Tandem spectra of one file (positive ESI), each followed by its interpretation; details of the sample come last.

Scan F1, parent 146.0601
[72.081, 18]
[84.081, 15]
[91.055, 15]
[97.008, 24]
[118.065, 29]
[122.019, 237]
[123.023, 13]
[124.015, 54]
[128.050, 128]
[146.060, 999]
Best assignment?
The ion is C9H8NO+. RT 2.3 min.

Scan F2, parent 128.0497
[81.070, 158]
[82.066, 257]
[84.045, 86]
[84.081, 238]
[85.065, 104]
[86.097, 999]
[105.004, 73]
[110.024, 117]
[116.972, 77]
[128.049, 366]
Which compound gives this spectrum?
Best ion formula, uncertain: C9H6N+. This ion alone may not settle the call. Some main peaks are unassigned, so the spectrum may be mixed. RT 2.3 min.

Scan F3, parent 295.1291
[70.066, 98] = C4H8N+
[84.081, 120] = C5H10N+
[86.097, 133] = C5H12N+
[100.076, 157] = C5H10NO+
[101.060, 255] = C5H9O2+
[107.049, 155] = C7H7O+
[129.102, 84] = C6H13N2O+
[136.076, 142] = C8H10NO+
[195.076, 110] = C9H11N2O3+
[295.129, 999] = precursor
What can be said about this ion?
Best ion formula, uncertain: C14H19N2O5+. RT 2.3 min.

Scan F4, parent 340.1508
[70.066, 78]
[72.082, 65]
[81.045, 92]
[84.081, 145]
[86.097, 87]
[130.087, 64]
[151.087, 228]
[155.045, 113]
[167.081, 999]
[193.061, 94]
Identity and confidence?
By mass alone: 155.045 C6H7N2O3+, 151.087 C8H11N2O+, 130.087 C6H12NO2+, 86.097 C5H12N+, 84.081 C5H10N+, 81.045 C4H5N2+, 70.066 C4H8N+. Ranked ion formulas (unconfirmed): C15H22N3O6+ 0.13. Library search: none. RT 2.3 min.

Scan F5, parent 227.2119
[84.081, 65] = C5H10N+
[86.097, 290] = C5H12N+
[129.003, 52]
[152.866, 47]
[156.138, 999] = C9H18NO+
[208.969, 41]
[214.886, 41]
[227.212, 877] = precursor
What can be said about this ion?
Ion C13H27N2O+, likely [M+H]+ of C13H26N2O; structure open. RT 2.4 min.

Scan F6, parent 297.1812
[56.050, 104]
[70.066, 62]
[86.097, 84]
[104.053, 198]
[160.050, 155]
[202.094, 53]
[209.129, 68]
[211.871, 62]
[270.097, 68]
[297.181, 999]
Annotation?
By mass alone: 86.097 C5H12N+, 70.066 C4H8N+. Possible markers: 86.097 (leucine or isoleucine immonium), 70.066 (proline immonium). Formula: undetermined. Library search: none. RT 2.4 min.

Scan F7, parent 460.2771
[72.081, 79] = C4H10N+
[86.097, 999] = C5H12N+
[101.071, 72] = C4H9N2O+
[129.102, 84] = C6H13N2O+
[130.042, 74]
[130.050, 420] = C5H8NO3+
[147.076, 959] = C5H11N2O3+
[173.128, 880] = C8H17N2O2+
[201.123, 571] = C9H17N2O3+
[260.160, 500] = C11H22N3O4+
Identity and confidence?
Ion C20H38N5O7+, likely [M+H]+ of C20H37N5O7; structure open. RT 2.4 min.

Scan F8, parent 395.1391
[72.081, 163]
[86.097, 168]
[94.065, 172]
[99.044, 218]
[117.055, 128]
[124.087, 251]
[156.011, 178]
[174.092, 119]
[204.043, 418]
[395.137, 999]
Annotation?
By mass alone: 124.087 C6H10N3+, 117.055 C5H9O3+, 99.044 C5H7O2+, 94.065 C6H8N+, 86.097 C5H12N+, 72.081 C4H10N+. Possible markers: 86.097 (leucine or isoleucine immonium). Formula: undetermined. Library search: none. RT 2.4 min.

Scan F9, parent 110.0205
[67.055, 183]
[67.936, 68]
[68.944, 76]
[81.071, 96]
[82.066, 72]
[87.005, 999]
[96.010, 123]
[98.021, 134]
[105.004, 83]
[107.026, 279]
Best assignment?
Likely magnesium adduct ion: MgC2H4N3O+. This scan alone may not settle the call. RT 2.4 min.

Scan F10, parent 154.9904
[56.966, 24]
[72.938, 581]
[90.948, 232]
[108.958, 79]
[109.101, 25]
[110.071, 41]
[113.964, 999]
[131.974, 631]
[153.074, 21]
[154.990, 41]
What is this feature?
Likely inorganic or metal-containing ion. RT 2.4 min.

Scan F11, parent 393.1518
[204.088, 71]
[216.088, 999]
[230.103, 80]
[240.088, 309]
[246.098, 60]
[268.082, 66] = C12H14NO6+
[300.109, 830] = C14H14N5O3+
[301.111, 63]
[361.125, 68] = C15H17N6O5+
[393.151, 238] = precursor
Which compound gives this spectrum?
[M+H]+ of C16H20N6O6; best candidate, uncertain: COC(=O)NC(C(=O)OC)C(O)Cc1c(C)nc2n(C)c3nc[nH]c3c(=O)n12. Likely class: Carboxylic acids and derivatives. RT 2.4 min.
Ranked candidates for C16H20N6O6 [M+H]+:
COC(=O)NC(C(=O)OC)C(O)Cc1c(C)nc2n(C)c3nc[nH]c3c(=O)n12: 67%
COC(=O)NC(CC(O)c1c(C)nc2n(C)c3nc[nH]c3c(=O)n12)C(=O)OC (in silico): 3%
something else: 30%

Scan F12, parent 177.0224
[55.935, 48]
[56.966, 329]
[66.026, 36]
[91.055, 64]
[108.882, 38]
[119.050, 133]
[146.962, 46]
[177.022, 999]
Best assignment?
Likely inorganic or metal-containing ion. This scan alone may not settle the call. RT 2.4 min.

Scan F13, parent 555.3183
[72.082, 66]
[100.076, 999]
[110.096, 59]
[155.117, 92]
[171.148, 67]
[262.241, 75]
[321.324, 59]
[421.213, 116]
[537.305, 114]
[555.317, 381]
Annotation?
By mass alone: 110.096 C7H12N+, 100.076 C5H10NO+, 72.082 C4H10N+. Formula: undetermined. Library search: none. RT 2.5 min.

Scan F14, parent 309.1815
[70.066, 152] = C4H8N+
[84.081, 86] = C5H10N+
[86.097, 171] = C5H12N+
[144.126, 75]
[208.029, 98]
[209.129, 265] = C11H17N2O2+
[263.884, 75]
[283.942, 69]
[309.180, 999] = precursor
Which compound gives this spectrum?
Best ion formula, uncertain: C16H25N2O4+. This scan alone may not settle the call. RT 2.5 min.

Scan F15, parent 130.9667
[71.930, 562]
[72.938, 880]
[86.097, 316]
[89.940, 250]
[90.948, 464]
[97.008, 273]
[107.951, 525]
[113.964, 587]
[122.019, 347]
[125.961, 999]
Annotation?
Likely inorganic or metal-containing ion. RT 2.5 min.

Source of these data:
Sample origin: Rattus norvegicus
MS platform: Q Exactive
Extract: methanol-water methanol-water (1:1)
Latitude and longitude as deposited: 42.06 N, 87.67 W
Time: time point 3
Sleep: sleep deprivation
Method: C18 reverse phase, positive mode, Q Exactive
Strain: Sprague Dawley
Treatment: prebiotic diet (GOS and polydextrose)
Material: feces
Dataset: ONR Primary - Stool and Plasma
